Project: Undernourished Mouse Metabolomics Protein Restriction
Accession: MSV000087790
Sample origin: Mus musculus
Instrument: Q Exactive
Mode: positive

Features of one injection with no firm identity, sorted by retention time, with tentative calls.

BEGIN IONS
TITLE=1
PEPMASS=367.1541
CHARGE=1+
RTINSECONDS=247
56.0503 4
84.0816 100 C5H10N+
220.0620 1
221.0464 6
238.0732 15 C11H13ClN3O+ (C6H11NO2 lost)
239.0571 2
286.1095 1
303.1366 2
321.1476 10 C16H22ClN4O+ (CH2O2 lost)
349.1429 6 C17H22ClN4O2+ (H2O lost)
367.1527 16 C17H24ClN4O3+ (precursor)
END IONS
Ion formula probably C17H24ClN4O3+. (p = 0.64)

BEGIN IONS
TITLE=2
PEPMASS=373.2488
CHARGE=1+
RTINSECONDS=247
72.0815 3
74.0195 2
79.0548 3
83.0612 23 C4H7N2+
84.0452 23 C4H6NO+
84.0818 8 C5H10N+
84.9453 2
85.0292 3
86.0973 100 C5H12N+
101.0718 7 C4H9N2O+
107.0501 9 C7H7O+
126.0232 10
129.0673 8 C5H9N2O2+
132.1031 27 C6H14NO2+
135.0448 3
141.0676 5 C6H9N2O2+
153.0564 3
196.1465 18
197.1302 17 C10H17N2O2+ (C7H16N2O3 lost)
214.1569 9
214.2236 3
224.1408 7 C11H18N3O2+ (C6H15NO3 lost)
225.1257 5
242.1521 16
245.1894 3
273.8543 2
308.0654 4
355.2368 20 C17H31N4O4+ (H2O lost)
END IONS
Tentatively Gln-Leu-Ile, CCC(C)C(NC(=O)C(CC(C)C)NC(=O)C(N)CCC(N)=O)C(=O)O or a related isomer (C17H32N4O5, [M+H]+). (p = 0.52).
Possible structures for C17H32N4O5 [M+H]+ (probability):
- Gln-Ile-Leu, CCC(C)C(NC(=O)C(N)CCC(N)=O)C(=O)NC(CC(C)C)C(=O)O, p=0.08
- Gln-Leu-Ile, CCC(C)C(NC(=O)C(CC(C)C)NC(=O)C(N)CCC(N)=O)C(=O)O, p=0.05
- Gln-Leu-Leu, CC(C)CC(NC(=O)C(CC(C)C)NC(=O)C(N)CCC(N)=O)C(=O)O, p=0.05
- other, p=0.82

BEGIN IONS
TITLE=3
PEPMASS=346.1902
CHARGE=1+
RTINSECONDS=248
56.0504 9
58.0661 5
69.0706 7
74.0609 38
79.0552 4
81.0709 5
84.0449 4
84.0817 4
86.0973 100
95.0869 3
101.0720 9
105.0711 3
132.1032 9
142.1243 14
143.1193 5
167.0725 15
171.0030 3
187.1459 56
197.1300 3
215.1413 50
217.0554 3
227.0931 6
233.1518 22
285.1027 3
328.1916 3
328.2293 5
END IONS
Low-mass fragments fit 101.0720 C4H9N2O+, 86.0973 C5H12N+, 74.0609 C3H8NO+, 69.0706 C5H9+, 58.0661 C3H8N+, 56.0504 C3H6N+. Often a marker: 86.0973 (leucine or isoleucine immonium); isomers are possible.

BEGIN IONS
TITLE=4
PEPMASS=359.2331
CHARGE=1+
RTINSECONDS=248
61.0115 2
69.0706 8 C5H9+
70.0295 3
81.0706 3
84.0816 6 C5H10N+
85.0408 3
86.0973 100 C5H12N+
87.0561 8 C3H7N2O+
88.0400 4 C3H6NO2+
96.0815 5 C6H10N+
98.0246 7 C4H4NO2+
110.0248 5 C5H4NO2+
112.1140 2
113.1083 7 C6H13N2+
115.0516 2
132.1034 9 C6H14NO2+
133.0332 2
138.0926 12 C8H12NO+
138.1015 2
141.1035 13 C7H13N2O+
155.1194 22 C8H15N2O+
166.0878 4
183.1147 19 C9H15N2O2+ (C7H16N2O3 lost)
200.1413 73
228.1160 3
228.1366 31
245.1880 3
283.1679 2
325.1788 3
341.2199 3
END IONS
C16H31N4O5+; most likely C16H30N4O5 as [M+H]+. No structure assigned. A better scan would help confirm this. (p = 0.80).
Possible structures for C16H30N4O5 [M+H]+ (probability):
- Leu-Asn-Ile, CCC(C)C(NC(=O)C(CC(N)=O)NC(=O)C(N)CC(C)C)C(=O)O, p=0.13
- Ile-Asn-Ile, CCC(C)C(N)C(=O)NC(CC(N)=O)C(=O)NC(C(=O)O)C(C)CC, p=0.08
- Ile-Asn-Leu, CCC(C)C(N)C(=O)NC(CC(N)=O)C(=O)NC(CC(C)C)C(=O)O, p=0.05
- Leu-Asn-Leu, CC(C)CC(N)C(=O)NC(CC(N)=O)C(=O)NC(CC(C)C)C(=O)O, p=0.04
- other, p=0.70

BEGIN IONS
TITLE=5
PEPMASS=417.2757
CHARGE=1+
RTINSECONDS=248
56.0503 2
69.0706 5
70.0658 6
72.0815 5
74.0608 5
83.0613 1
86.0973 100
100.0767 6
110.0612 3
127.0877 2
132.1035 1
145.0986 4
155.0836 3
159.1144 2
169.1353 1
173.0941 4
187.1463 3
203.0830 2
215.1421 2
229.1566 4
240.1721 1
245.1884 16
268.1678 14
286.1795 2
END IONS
Ranked ion formulas (unconfirmed): C24H37N2O4+, score 0.26. Low-mass fragments fit 86.0973 C5H12N+, 74.0608 C3H8NO+, 72.0815 C4H10N+, 70.0658 C4H8N+, 69.0706 C5H9+. Often a marker: 86.0973 (leucine or isoleucine immonium); isomers are possible.

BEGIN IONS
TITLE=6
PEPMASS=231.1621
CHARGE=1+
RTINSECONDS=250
55.0187 19 C3H3O+ (C9H20O3 lost)
55.0551 29 C4H7+ (C8H16O4 lost)
67.0550 53 C5H7+ (C7H16O4 lost)
69.0707 17 C5H9+ (C7H14O4 lost)
71.0499 37 C4H7O+ (C8H16O3 lost)
72.0815 34
79.0549 30 C6H7+ (C6H16O4 lost)
81.0707 100 C6H9+ (C6H14O4 lost)
83.0501 34 C5H7O+ (C7H16O3 lost)
83.0864 21 C6H11+ (C6H12O4 lost)
85.0656 15 C5H9O+ (C7H14O3 lost)
91.0553 17 C7H7+ (C5H16O4 lost)
93.0709 59 C7H9+ (C5H14O4 lost)
95.0864 48 C7H11+ (C5H12O4 lost)
97.0658 59 C6H9O+ (C6H14O3 lost)
97.1020 16 C7H13+ (C5H10O4 lost)
101.0607 9 C5H9O2+ (C7H14O2 lost)
105.0711 10 C8H9+ (C4H14O4 lost)
107.0866 31 C8H11+ (C4H12O4 lost)
109.1022 8 C8H13+ (C4H10O4 lost)
111.0817 12 C7H11O+ (C5H12O3 lost)
117.0708 12 C9H9+ (C3H14O4 lost)
119.0869 10 C9H11+ (C3H12O4 lost)
121.1031 21 C9H13+ (C3H10O4 lost)
123.0817 19 C8H11O+ (C4H12O3 lost)
125.0973 17 C8H13O+ (C4H10O3 lost)
131.0867 10 C10H11+ (C2H12O4 lost)
133.1025 14 C10H13+ (C2H10O4 lost)
135.0816 10 C9H11O+ (C3H12O3 lost)
135.1184 34 C10H15+ (C2H8O4 lost)
149.1343 26 C11H17+ (CH6O4 lost)
159.1183 25 C12H15+ (H8O4 lost)
167.1447 24 C11H19O+ (CH2O2 + H2O lost)
177.1294 29 C12H17O+ (3 H2O lost)
195.1400 86 C12H19O2+ (2 H2O lost)
213.1505 97 C12H21O3+ (H2O lost)
END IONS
C12H23O4+; most likely C12H22O4 as [M+H]+. No structure assigned. (p = 0.85).
Possible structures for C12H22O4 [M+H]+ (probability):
- Dodecanedioic acid, O=C(O)CCCCCCCCCCC(=O)O, p=0.26
- other, p=0.74

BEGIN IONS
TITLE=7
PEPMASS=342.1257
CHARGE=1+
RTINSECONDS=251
55.0186 6 C3H3O+
67.0548 10 C5H7+
70.0658 100
81.0706 8 C6H9+
86.0972 21
91.0552 7 C7H7+
93.0708 8 C7H9+
95.0865 6 C7H11+
105.0710 9 C8H9+
107.0503 10 C7H7O+
109.0295 24 C6H5O2+
111.0452 12 C6H7O2+
111.0815 7 C7H11O+
119.0867 6 C9H11+
133.1024 9 C10H13+
143.0869 6 C11H11+ (CH13NO8S lost)
145.1026 7 C11H13+ (CH11NO8S lost)
161.0976 14 C11H13O+ (CH11NO7S lost)
163.1133 12 C11H15O+ (CH9NO7S lost)
171.0820 7
173.0977 6
181.1237 6 C11H17O2+ (CH7NO6S lost)
183.1509 22
189.0929 18 C9H17O2S+ (C3H7NO6 lost)
191.1086 15 C9H19O2S+ (C3H5NO6 lost)
207.1034 18 C9H19O3S+ (C3H5NO5 lost)
209.1195 25 C9H21O3S+ (C3H3NO5 lost)
211.1461 19
225.1142 83 C9H21O4S+ (C3H3NO4 lost)
227.1298 22
229.1570 20
242.1403 6 C12H20NO4+ (H4O4S lost)
289.0760 9 C12H17O6S+ (2 H2O + NH3 lost)
306.1042 8 C12H20NO6S+ (2 H2O lost)
307.0880 67 C12H19O7S+ (H2O + NH3 lost)
307.1234 10
END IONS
Ion formula probably C12H24NO8S+. (p = 0.59)

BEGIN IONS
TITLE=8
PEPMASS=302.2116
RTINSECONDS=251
86.0973 100 C5H12N+
132.1033 12 C6H14NO2+ (C8H14N2O2 lost)
143.1194 69 C7H15N2O+ (C7H13NO3 lost)
167.0720 6
168.0753 10
171.1145 29 C8H15N2O2+ (C6H13NO2 lost)
209.0824 1
210.0865 3
228.0963 1
228.1228 1
256.1188 2
END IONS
Ion formula probably C14H28N3O4+. A better scan would help confirm this. (p = 0.64).
Possible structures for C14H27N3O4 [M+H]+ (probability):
- CC(C)CC(N)C(=O)NCC(=O)NC(CC(C)C)C(=O)O, p=0.04
- Gly-Leu-Leu, CC(C)CC(NC(=O)C(CC(C)C)NC(=O)CN)C(=O)O, p=0.03
- Gly-Leu-Ile, CCC(C)C(NC(=O)C(CC(C)C)NC(=O)CN)C(=O)O, p=0.03
- other, p=0.90

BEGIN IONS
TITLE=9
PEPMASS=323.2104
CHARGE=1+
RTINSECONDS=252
55.0187 9 C3H3O+
55.0550 24 C4H7+
67.0551 38 C5H7+
69.0706 14 C5H9+
71.0499 23 C4H7O+
79.0551 24 C6H7+
81.0707 66 C6H9+
83.0499 32 C5H7O+
83.0864 17 C6H11+
85.0658 13 C5H9O+
91.0553 18 C7H7+
93.0709 38 C7H9+
95.0866 31 C7H11+
97.0659 37 C6H9O+
97.1022 7 C7H13+
99.0811 7 C6H11O+
105.0712 10 C8H9+
107.0864 24 C8H11+
121.1026 11 C9H13+
122.0619 10
125.0976 10 C8H13O+ (C7H18O6 lost)
131.0866 8 C10H11+ (C5H20O7 lost)
133.1025 13 C10H13+ (C5H18O7 lost)
135.1183 14 C10H15+ (C5H16O7 lost)
138.0927 21
147.1181 10 C11H15+ (C4H16O7 lost)
149.1347 27
159.1185 18 C12H15+ (C3H16O7 lost)
164.0722 15
167.1453 19 C11H19O+ (C4H12O6 lost)
177.1291 32 C12H17O+ (C3H14O6 lost)
182.0825 8
195.1401 87 C12H19O2+ (C3H12O5 lost)
213.1508 100 C12H21O3+ (C3H10O4 lost)
269.1774 31 C15H25O4+ (3 H2O lost)
287.1891 29 C15H27O5+ (2 H2O lost)
END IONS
A weak lead: MG 12:0;O3, C15H30O7, [M+H]+. (p = 0.51)

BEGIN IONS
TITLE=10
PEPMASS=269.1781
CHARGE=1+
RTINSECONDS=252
67.0548 7 C5H7+
69.0343 5 C4H5O+
69.0705 8 C5H9+
79.0549 10 C6H7+ (C9H18O4 lost)
81.0707 19 C6H9+ (C9H16O4 lost)
91.0550 9 C7H7+ (C8H18O4 lost)
93.0708 17 C7H9+ (C8H16O4 lost)
95.0499 8 C6H7O+ (C9H18O3 lost)
95.0863 19 C7H11+ (C8H14O4 lost)
97.0656 5 C6H9O+ (C9H16O3 lost)
105.0709 13 C8H9+ (C7H16O4 lost)
107.0503 25 C7H7O+ (C8H18O3 lost)
107.0863 13 C8H11+ (C7H14O4 lost)
109.0661 5 C7H9O+ (C8H16O3 lost)
109.1023 11 C8H13+ (C7H12O4 lost)
115.0767 4 C6H11O2+ (C9H14O2 lost)
119.0867 10 C9H11+ (C6H14O4 lost)
121.1025 6 C9H13+ (C6H12O4 lost)
123.0815 4 C8H11O+ (C7H14O3 lost)
131.0870 6 C10H11+ (C5H14O4 lost)
133.1023 17 C10H13+ (C5H12O4 lost)
135.0820 21 C9H11O+ (C6H14O3 lost)
135.1178 5 C10H15+ (C5H10O4 lost)
145.1025 8 C11H13+ (C4H12O4 lost)
147.1178 8 C11H15+ (C4H10O4 lost)
149.0976 7 C10H13O+ (C5H12O3 lost)
173.1340 7 C13H17+ (C2H8O4 lost)
175.1132 4 C12H15O+ (C3H10O3 lost)
179.1086 19 C11H15O2+ (C4H10O2 lost)
191.1444 4 C13H19O+ (C2H6O3 lost)
193.1239 6 C12H17O2+ (C3H8O2 lost)
197.1189 18 C11H17O3+ (C4H8O lost)
205.1601 5 C14H21O+ (CH2O2 + H2O lost)
233.1552 13 C15H21O2+ (2 H2O lost)
251.1666 6 C15H23O3+ (H2O lost)
269.1771 100 C15H25O4+ (precursor)
END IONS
Ion formula C15H25O4+; adduct and structure open. A better scan would help confirm this. (p = 0.95)

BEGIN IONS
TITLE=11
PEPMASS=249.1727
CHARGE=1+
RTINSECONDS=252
55.0186 18 C3H3O+ (C9H22O4 lost)
55.0551 24 C4H7+ (C8H18O5 lost)
67.0550 45 C5H7+ (C7H18O5 lost)
69.0707 14 C5H9+ (C7H16O5 lost)
71.0499 22 C4H7O+ (C8H18O4 lost)
79.0550 26 C6H7+ (C6H18O5 lost)
81.0707 71 C6H9+ (C6H16O5 lost)
83.0499 39 C5H7O+ (C7H18O4 lost)
83.0864 14 C6H11+ (C6H14O5 lost)
85.0654 9 C5H9O+ (C7H16O4 lost)
91.0552 12 C7H7+ (C5H18O5 lost)
93.0708 49 C7H9+ (C5H16O5 lost)
95.0865 32 C7H11+ (C5H14O5 lost)
97.0658 42 C6H9O+ (C6H16O4 lost)
97.1022 13 C7H13+ (C5H12O5 lost)
105.0709 7 C8H9+ (C4H16O5 lost)
107.0866 26 C8H11+ (C4H14O5 lost)
109.1023 6 C8H13+ (C4H12O5 lost)
111.0813 5 C7H11O+ (C5H14O4 lost)
117.0711 7 C9H9+ (C3H16O5 lost)
119.0867 5 C9H11+ (C3H14O5 lost)
121.0659 6 C8H9O+ (C4H16O4 lost)
121.1026 11 C9H13+ (C3H12O5 lost)
123.0452 5 C7H7O2+ (C5H18O3 lost)
125.0973 7 C8H13O+ (C4H12O4 lost)
131.0867 9 C10H11+ (C2H14O5 lost)
133.1027 11 C10H13+ (C2H12O5 lost)
135.1182 19 C10H15+ (C2H10O5 lost)
147.1184 6 C11H15+ (CH10O5 lost)
149.1340 31 C11H17+ (CH8O5 lost)
159.1182 16 C12H15+ (H10O5 lost)
167.1448 38 C11H19O+ (CH6O4 lost)
177.1291 25 C12H17O+ (H8O4 lost)
195.1400 100 C12H19O2+ (3 H2O lost)
213.1506 79 C12H21O3+ (2 H2O lost)
231.1619 5 C12H23O4+ (H2O lost)
END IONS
C12H25O5+; most likely C12H24O5 as [M+H]+. No structure assigned. A better scan would help confirm this. (p = 0.93).
Possible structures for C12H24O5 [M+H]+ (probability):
- O=C(O)CCCCCCCCC(O)C(O)CO (in silico), p=0.08
- O=C(O)CCCCCCCC(O)C(O)CCO (in silico), p=0.03
- other, p=0.89

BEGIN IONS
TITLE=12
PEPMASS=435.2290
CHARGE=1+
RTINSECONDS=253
55.0550 2
70.0294 2
70.0659 28 C4H8N+
72.0815 82 C4H10N+
79.0551 3
82.0657 4
86.0972 5 C5H12N+
87.0562 27 C3H7N2O+
96.0818 2
98.0247 7 C4H4NO2+
99.0929 3
107.0503 54 C7H7O+
116.0718 77 C5H10NO2+
124.0772 3
127.0881 26 C6H11N2O+
134.0616 4 C8H8NO+
141.1037 30 C7H13N2O+
169.0987 25 C8H13N2O2+
186.1256 100
193.0991 7 C10H13N2O2+
214.1207 74
233.1303 3
261.1236 3
270.1478 3
292.1681 24
320.1635 24
329.1862 11
435.2280 13 C21H31N4O6+ (precursor)
END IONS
C21H31N4O6+; most likely C21H30N4O6 as [M+H]+. No structure assigned. A better scan would help confirm this. (p = 0.89)

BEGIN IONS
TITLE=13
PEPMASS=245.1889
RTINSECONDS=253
55.0551 13 C4H7+ (C8H18N2O3 lost)
57.0343 2
67.0550 5 C5H7+ (C7H18N2O3 lost)
69.0706 8 C5H9+ (C7H16N2O3 lost)
71.0499 3
72.0815 100 C4H10N+ (C8H15NO3 lost)
79.0550 12 C6H7+ (C6H18N2O3 lost)
81.0706 9 C6H9+ (C6H16N2O3 lost)
86.0972 47 C5H12N+ (C7H13NO3 lost)
89.0244 2
91.0551 3
93.0709 14 C7H9+ (C5H16N2O3 lost)
95.0500 2
95.0864 5 C7H11+ (C5H14N2O3 lost)
97.0659 4
105.0712 3
107.0501 2
107.0866 6 C8H11+ (C4H14N2O3 lost)
111.0450 2
111.1181 5 C8H15+ (C4H10N2O3 lost)
117.0718 2
119.0868 4
121.1025 26 C9H13+ (C3H12N2O3 lost)
131.0873 3
135.1181 6 C10H15+ (C2H10N2O3 lost)
139.0766 2
139.1131 11 C9H15O+ (C3H10N2O2 lost)
145.1024 7 C11H13+ (CH12N2O3 lost)
146.1190 44 C7H16NO2+ (C5H9NO lost)
149.0979 2
163.1132 11 C11H15O+ (CH10N2O2 lost)
181.1237 5 C11H17O2+ (CH8N2O lost)
185.1670 3
191.1090 3
227.1302 10
245.1878 9 C12H25N2O3+ (precursor)
END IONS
C12H25N2O3+; most likely C12H24N2O3 as [M+H]+. No structure assigned. A better scan would help confirm this. (p = 0.87)

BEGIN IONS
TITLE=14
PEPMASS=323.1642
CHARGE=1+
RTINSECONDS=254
55.0551 2
67.0551 3
69.0707 2
71.0499 1
79.0549 3
81.0706 6 C6H9+
83.0500 3
83.0868 1
93.0708 5 C7H9+
95.0499 1
95.0864 2
96.0816 6 C6H10N+
97.0659 2
105.0710 2
107.0863 1
119.0868 1
124.0770 34 C7H10NO+ (C9H13NO4 lost)
136.0771 53 C8H10NO+ (C8H13NO4 lost)
138.0927 2
147.1180 1
159.1184 1
161.1369 1
164.0723 100 C9H10NO2+ (C7H13NO3 lost)
177.1296 1
182.0831 82 C9H12NO3+ (C7H11NO2 lost)
195.1396 4 C12H19O2+ (C4H4N2O3 lost)
213.1505 4 C12H21O3+ (C4H2N2O2 lost)
251.1662 1
252.1698 1
269.1784 1
END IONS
Ion formula probably C16H23N2O5+. A better scan would help confirm this. (p = 0.83)

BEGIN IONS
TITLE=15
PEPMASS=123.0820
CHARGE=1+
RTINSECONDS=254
53.0394 1 C4H5+ (C4H6O lost)
67.0550 7 C5H7+ (C3H4O lost)
79.0551 1 C6H7+ (C2H4O lost)
81.0708 3 C6H9+ (C2H2O lost)
93.0707 2 C7H9+ (CH2O lost)
95.0501 17 C6H7O+ (C2H4 lost)
95.0867 4 C7H11+ (CO lost)
96.0451 2
105.0342 1
105.0708 2 C8H9+ (H2O lost)
123.0817 100 C8H11O+ (precursor)
END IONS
C8H11O+; most likely C8H10O as [M+H]+. No structure assigned. (p = 0.84).
Possible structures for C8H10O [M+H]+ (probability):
- 4-Ethylphenol, CCc1ccc(O)cc1, p=0.06
- 2-Phenylethanol, OCCc1ccccc1, p=0.03
- 2-Ethylphenol, CCc1ccccc1O, p=0.03
- other, p=0.88

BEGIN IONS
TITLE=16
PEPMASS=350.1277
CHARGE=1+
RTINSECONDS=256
55.0187 31 C3H3O+
67.0550 6 C5H7+
69.0706 8 C5H9+
79.0550 6 C6H7+
81.0706 12 C6H9+
86.0972 92
91.0552 32 C7H7+
93.0708 9 C7H9+
95.0500 24 C6H7O+
97.0658 10 C6H9O+
99.0450 4 C5H7O2+
101.0608 6 C5H9O2+
107.0504 8 C7H7O+
109.0657 8 C7H9O+
119.0504 63 C8H7O+
120.0820 21
121.0660 55 C8H9O+
123.0454 100 C7H7O2+
123.0814 8 C8H11O+
125.0612 4 C7H9O2+
131.0716 7 C6H11O3+
137.0610 41 C8H9O2+
147.0457 35 C9H7O2+
149.0611 70 C9H9O2+
151.0404 9 C8H7O3+ (C9H13NO4 lost)
153.0924 4 C9H13O2+ (C8H7NO5 lost)
157.1350 41
165.0563 72 C9H9O3+ (C8H11NO4 lost)
166.0881 18 C9H12NO2+ (C8H8O5 lost)
185.1305 33
193.0517 9 C10H9O4+ (C7H11NO3 lost)
199.0989 6
211.0620 6 C10H11O5+ (C7H9NO2 lost)
225.0924 8 C15H13O2+ (C2H7NO5 lost)
237.1264 4
297.1353 4
END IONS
Ion formula probably C17H20NO7+. A better scan would help confirm this. (p = 0.80)
